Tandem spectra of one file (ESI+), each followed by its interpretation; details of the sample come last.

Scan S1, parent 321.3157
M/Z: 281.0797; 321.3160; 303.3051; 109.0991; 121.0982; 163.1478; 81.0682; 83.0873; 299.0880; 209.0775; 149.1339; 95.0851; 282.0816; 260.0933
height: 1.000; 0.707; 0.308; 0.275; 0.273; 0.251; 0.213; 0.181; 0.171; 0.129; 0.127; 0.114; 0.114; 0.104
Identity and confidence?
Ion formula probably C22H41O+. A better scan would help confirm this. Much of the strong signal is not assigned to this ion. tR 11.3 min.

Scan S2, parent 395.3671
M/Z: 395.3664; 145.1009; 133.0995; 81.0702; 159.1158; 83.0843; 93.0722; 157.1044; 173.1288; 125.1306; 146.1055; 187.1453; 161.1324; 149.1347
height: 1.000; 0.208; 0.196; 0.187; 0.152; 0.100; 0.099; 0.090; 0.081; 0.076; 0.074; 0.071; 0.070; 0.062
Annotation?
Ion formula C29H47+; adduct and structure open. A better scan would help confirm this. tR 11.2 min.

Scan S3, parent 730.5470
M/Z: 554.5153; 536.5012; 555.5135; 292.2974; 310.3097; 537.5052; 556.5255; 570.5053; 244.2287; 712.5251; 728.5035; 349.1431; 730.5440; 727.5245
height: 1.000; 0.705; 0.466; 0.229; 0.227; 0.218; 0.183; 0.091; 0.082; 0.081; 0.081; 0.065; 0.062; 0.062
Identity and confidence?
Tentatively CCCCCCC=CCCCCCCCCCC(O)C(COC1OC(C(=O)O)C(O)C(O)C1O)NC(=O)C(O)CCCCCCCCCCCC or a related isomer (C40H75NO10, [M+H]+). Estimated probability 0.64. tR 11.2 min.
Ranked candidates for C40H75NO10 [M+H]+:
  CCCCCCC=CCCCCCCCCCC(O)C(COC1OC(C(=O)O)C(O)C(O)C1O)NC(=O)C(O)CCCCCCCCCCCC: 0.64
  not listed: 0.36
Assigned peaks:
  310.3097 = C20H40NO+
  554.5153 = C34H68NO4+
  555.5135 = C38H67O2+
  730.5440 = C40H76NO10+ precursor

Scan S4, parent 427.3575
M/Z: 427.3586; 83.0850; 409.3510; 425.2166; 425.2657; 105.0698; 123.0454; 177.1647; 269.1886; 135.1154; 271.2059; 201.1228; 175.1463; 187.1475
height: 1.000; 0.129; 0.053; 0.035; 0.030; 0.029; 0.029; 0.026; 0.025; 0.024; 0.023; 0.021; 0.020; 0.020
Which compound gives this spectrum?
Ion formula C29H47O2+; adduct and structure open. tR 11.3 min.

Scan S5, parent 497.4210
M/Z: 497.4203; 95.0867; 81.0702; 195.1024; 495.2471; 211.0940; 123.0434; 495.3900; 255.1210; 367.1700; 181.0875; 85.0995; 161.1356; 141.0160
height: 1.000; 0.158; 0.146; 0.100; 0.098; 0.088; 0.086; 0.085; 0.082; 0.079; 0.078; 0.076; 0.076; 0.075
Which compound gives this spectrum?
Ion formula probably C30H57O5+. This ion alone may not settle the call. tR 11.3 min.

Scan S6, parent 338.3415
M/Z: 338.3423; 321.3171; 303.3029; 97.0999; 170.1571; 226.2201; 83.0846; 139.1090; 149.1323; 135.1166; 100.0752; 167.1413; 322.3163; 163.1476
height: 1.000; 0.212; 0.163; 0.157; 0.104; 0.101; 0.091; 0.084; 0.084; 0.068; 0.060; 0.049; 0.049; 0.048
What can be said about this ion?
Ion formula C22H44NO+; adduct and structure open. tR 11.2 min.

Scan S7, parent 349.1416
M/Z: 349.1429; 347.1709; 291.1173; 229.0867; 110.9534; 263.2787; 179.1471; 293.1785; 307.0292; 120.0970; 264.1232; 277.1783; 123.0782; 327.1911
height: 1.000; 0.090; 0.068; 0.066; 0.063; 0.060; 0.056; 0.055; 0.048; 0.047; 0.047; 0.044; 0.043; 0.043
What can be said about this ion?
Ion formula C20H22NaO4+; adduct and structure open. This ion alone may not settle the call. tR 11.2 min.

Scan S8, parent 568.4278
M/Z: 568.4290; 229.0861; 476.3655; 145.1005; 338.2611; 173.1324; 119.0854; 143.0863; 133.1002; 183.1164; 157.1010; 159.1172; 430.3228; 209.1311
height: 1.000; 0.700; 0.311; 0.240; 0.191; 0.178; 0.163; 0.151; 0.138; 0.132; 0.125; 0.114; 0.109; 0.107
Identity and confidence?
Fragments with one fitting formula: 173.1324 C13H17+, 159.1172 C12H15+, 157.1010 C12H13+, 119.0854 C9H11+. No formula scored well. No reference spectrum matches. tR 11.3 min.

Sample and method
Species: Citrus sinensis
Instrument: maXis 4G
Preparation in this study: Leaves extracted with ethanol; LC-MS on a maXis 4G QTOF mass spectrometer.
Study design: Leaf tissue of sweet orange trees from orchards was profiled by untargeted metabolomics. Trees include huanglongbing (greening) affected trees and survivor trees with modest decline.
This injection: extract: ethanol; method: maXis 4G LC-MS; material: leaf
Project: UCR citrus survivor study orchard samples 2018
